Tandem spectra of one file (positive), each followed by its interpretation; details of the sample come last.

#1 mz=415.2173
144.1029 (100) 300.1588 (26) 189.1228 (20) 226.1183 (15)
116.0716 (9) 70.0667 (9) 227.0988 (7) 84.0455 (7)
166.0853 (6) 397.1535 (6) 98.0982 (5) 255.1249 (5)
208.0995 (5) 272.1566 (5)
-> By mass alone: 144.1029 C7H14NO2+, 116.0716 C5H10NO2+, 84.0455 C4H6NO+. Retention time: 2.6 min.

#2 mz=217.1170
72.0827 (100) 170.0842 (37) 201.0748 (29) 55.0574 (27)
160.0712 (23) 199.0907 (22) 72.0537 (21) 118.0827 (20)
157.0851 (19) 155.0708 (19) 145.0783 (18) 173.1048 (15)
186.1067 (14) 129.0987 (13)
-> No confident match or formula. Retention time: 2.6 min.

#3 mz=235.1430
147.0441 (100) [C9H7O2+ loss of C4H12N2] 235.1442 (74) [precursor] 119.0486 (58) [C8H7O+] 91.0547 (42) [C7H7+]
147.0917 (17) [C9H11N2+ loss of C4H8O2] 65.0409 (16) 218.1142 (15) 175.1244 (15) [C11H15N2+ loss of C2H4O2]
217.1003 (13) 149.0708 (12) [C8H9N2O+ loss of C5H10O] 135.0932 (11) [C8H11N2+] 175.0901 (9)
136.0752 (9) [C8H10NO+ loss of C5H9NO] 161.1169 (9)
-> C13H19N2O2+; most likely C13H18N2O2 as [M+H]+. No structure assigned. Estimated probability 0.82. Retention time: 2.6 min.
Ranked candidates for C13H18N2O2 [M+H]+: Coumaroyl putrescin, NCCCCNC(=O)C=Cc1ccc(O)cc1 0.43; N-(4-aminobutyl)-3-(3-hydroxyphenyl)prop-2-enamide, NCCCCNC(=O)C=Cc1cccc(O)c1 0.03; something else 0.54

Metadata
Source given for the study: vinegar
Instrument: Agilent 5977B,  TripleTOF5600
Run details: material: commercial vinegar
Study: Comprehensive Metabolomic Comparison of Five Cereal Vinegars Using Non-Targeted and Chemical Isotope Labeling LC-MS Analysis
